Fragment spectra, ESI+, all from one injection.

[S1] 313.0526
s (>40%): 124.0874 [C6H10N3+] / 204.0441
m (10-40%): 142.0057 [C6H5ClNO+] / 189.9724 [C6H5ClNO2S+] / 211.0985 [C12H11N4+] / 313.0520 [C12H14ClN4O2S+ precursor]
w (<10%): 102.0111 / 122.0719 [C6H8N3+] / 123.0786 / 126.0104 [C6H5ClN+] / 129.0133 / 204.0656 / 224.8775 / 254.7583
Call: The ion is C12H14ClN4O2S+. Elutes at 404 s.

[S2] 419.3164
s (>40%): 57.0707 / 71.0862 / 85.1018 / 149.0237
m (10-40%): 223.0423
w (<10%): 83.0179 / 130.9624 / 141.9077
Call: Tentative formulas, best first: C26H43O4+ (60% of fragment height). Top candidate: [M+H]+ of C26H42O4. Under C26H43O4+: fragments: 149.0237 C8H5O3+, 85.1018 C6H13+, 71.0862 C5H11+, 57.0707 C4H9+. Elutes at 421 s.

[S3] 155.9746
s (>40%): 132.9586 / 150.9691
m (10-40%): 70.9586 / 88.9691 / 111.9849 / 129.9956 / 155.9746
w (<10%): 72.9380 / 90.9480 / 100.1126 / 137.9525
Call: Reads as inorganic or metal-containing ion. Elutes at 424 s.

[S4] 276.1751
s (>40%): 216.0939 [C17H12+•] / 231.1173 [C18H15+] / 276.1748 [C20H22N+ precursor]
m (10-40%): 58.0660 [C3H8N+ dimethyliminium] / 84.0814 [C5H10N+] / 191.0866 [C15H11+] / 205.1018 [C16H13+ (piece *C=C1c2ccccc2C=Cc2ccccc21)] / 215.0860
w (<10%): 115.0547 [C9H7+] / 117.0703 [C9H9+] / 153.0711 [C12H9+] / 171.9201 / 224.8817 / 229.1014
Call: [M+H]+ of C20H21N, probably cyclobenzaprine, CN(C)CCC=C1c2ccccc2C=Cc2ccccc21. Elutes at 439 s.
Structure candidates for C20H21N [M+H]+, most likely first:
  cyclobenzaprine, CN(C)CCC=C1c2ccccc2C=Cc2ccccc21 0.76
  other 0.24

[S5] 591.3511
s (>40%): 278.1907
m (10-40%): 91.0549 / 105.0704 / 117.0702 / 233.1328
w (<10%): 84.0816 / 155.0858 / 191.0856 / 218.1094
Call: Small ions: 117.0702 C9H9+, 105.0704 C8H9+, 91.0549 C7H7+. Tentative formulas, best first: C29H55N2O6S2+ (83% of fragment height). Elutes at 443 s.

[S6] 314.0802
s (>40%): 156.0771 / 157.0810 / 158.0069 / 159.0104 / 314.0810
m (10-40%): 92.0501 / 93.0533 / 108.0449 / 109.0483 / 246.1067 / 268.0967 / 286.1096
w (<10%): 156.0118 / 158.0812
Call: Small ions: 156.0771 C6H10N3O2+, 108.0449 C6H6NO+, 92.0501 C6H6N+. Elutes at 443 s.

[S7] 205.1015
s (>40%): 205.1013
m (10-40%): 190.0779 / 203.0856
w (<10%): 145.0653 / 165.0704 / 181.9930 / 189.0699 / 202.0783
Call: The ion is C16H13+. Elutes at 444 s.

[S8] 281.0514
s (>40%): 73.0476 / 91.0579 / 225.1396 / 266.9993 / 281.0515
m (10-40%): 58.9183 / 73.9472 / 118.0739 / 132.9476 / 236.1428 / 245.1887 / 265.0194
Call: Reads as siloxane background ion. Elutes at 451 s.

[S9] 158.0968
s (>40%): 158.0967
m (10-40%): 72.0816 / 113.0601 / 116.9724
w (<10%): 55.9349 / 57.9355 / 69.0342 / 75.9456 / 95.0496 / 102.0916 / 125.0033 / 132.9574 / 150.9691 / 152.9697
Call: No annotation. Elutes at 462 s.

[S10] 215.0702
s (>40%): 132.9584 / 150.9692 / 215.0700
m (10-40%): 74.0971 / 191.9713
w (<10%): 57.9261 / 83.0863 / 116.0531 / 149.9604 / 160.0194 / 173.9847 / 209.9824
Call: Small ions: 74.0971 C4H12N+. Elutes at 475 s.

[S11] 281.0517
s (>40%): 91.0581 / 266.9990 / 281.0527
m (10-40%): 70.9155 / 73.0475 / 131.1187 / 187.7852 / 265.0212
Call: Reads as siloxane background ion. Elutes at 507 s.

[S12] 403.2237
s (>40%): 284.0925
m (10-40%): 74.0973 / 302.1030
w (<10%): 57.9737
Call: Ion formula probably C22H31N2O5+. Much of the strong signal is not assigned to this ion. Elutes at 516 s.

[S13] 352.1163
s (>40%): 352.1161 [C18H19NNaO5+ precursor]
m (10-40%): 224.8857 / 334.1055 [C18H17NNaO4+]
w (<10%): 343.0283
Call: Ion formula probably C18H19NNaO5+. Elutes at 517 s.

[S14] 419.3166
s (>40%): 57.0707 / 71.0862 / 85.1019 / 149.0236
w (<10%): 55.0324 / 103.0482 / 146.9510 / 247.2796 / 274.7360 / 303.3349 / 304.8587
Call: Small ions: 85.1019 C6H13+, 71.0862 C5H11+. Elutes at 532 s.

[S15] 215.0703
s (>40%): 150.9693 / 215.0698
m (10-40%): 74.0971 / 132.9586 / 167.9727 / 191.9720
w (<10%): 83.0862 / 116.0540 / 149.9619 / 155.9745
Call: Small ions: 74.0971 C4H12N+. Elutes at 544 s.

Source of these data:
Instrument: Q Exactive HF
Sample: run type: pooled QC
Title: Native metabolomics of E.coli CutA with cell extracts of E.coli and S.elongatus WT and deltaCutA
Keywords: CutA, native metabolomics
MassIVE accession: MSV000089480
